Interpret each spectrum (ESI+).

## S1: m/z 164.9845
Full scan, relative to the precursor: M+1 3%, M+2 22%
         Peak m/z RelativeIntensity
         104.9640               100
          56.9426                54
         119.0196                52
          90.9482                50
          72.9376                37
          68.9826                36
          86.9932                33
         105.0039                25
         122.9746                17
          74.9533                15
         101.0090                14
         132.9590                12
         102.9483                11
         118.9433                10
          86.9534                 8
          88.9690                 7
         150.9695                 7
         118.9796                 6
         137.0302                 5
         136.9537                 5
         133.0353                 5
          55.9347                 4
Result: Reads as inorganic or metal-containing ion. Eluted at 8.9 min. CE 35.

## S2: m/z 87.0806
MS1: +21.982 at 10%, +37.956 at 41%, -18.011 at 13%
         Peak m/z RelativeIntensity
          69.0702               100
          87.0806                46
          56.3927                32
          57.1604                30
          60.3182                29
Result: Composition C5H11O+; not identified further. This scan alone may not settle the call. Eluted at 8.9 min. CE 35.
Peak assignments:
  69.0702 C5H9+ (H2O lost)
  87.0806 C5H11O+ precursor
Candidates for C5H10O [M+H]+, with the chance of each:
  Cyclopentanol, OC1CCCC1, p=13%
  2-methyl-3-buten-2-ol, C=CC(C)(C)O, p=6%
  none of these, p=81%

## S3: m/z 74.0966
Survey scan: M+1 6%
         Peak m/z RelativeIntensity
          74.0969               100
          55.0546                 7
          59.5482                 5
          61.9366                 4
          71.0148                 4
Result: Tentative composition C4H12N+. Eluted at 8.9 min. CE 35.

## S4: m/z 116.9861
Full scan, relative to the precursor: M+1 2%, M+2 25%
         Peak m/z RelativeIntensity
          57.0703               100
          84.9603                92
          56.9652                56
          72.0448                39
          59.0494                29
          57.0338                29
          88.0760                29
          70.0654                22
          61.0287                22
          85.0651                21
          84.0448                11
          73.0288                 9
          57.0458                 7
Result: Reads as inorganic or metal-containing ion. This scan alone may not settle the call. Eluted at 8.9 min. CE 35.

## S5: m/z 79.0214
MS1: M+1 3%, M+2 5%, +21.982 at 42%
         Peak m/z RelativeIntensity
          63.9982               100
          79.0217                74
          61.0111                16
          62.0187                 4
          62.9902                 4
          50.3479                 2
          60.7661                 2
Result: Best structure, with high confidence: Dimethyl sulfoxide, C[S+](C)[O-] (C2H6OS, [M+H]+). Eluted at 8.9 min. CE 35.
Peak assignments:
  61.0111 C2H5S+ (H2O lost)
  62.9902 CH3OS+ (CH4 lost)
  79.0217 C2H7OS+ precursor
Candidates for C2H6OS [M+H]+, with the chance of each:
  Dimethyl sulfoxide, C[S+](C)[O-], p=90%
  none of these, p=10%

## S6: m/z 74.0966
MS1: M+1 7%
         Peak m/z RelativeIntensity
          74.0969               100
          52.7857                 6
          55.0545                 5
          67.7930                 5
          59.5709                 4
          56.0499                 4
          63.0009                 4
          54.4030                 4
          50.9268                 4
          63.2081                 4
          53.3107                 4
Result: Tentative composition C4H12N+. Eluted at 9.0 min. CE 35.

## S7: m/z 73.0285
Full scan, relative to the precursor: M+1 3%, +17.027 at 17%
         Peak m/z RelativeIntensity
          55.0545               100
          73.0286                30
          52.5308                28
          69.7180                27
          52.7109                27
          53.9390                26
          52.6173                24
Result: Composition C3H5O2+; not identified further. May be an in-source fragment. Some main peaks are unassigned, so the spectrum may be mixed. Eluted at 9.0 min. CE 35.

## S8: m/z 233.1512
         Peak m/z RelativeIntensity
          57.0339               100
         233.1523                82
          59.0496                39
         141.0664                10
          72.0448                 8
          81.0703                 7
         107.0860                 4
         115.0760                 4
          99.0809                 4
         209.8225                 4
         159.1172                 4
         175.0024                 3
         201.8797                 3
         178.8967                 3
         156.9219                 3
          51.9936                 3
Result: Ion C13H22NaO2+, likely [M+Na]+ of C13H22O2; structure open. Another ion of the same compound would help confirm this. The spectrum may be mixed. Eluted at 9.0 min. CE 35.
Peak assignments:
  57.0339 C3H5O+
  59.0496 C3H7O+
  81.0703 C6H9+
  107.0860 C8H11+
  233.1523 C13H22NaO2+ precursor

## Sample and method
Organism or sample type: Vibrio cholerae
MS platform: Thermo Fusion Orbitrap
Run details: method: rp pos; strain: N16961 background; genotype: wild type; material: bacterial cells; sample source: Bacterial origin
Project: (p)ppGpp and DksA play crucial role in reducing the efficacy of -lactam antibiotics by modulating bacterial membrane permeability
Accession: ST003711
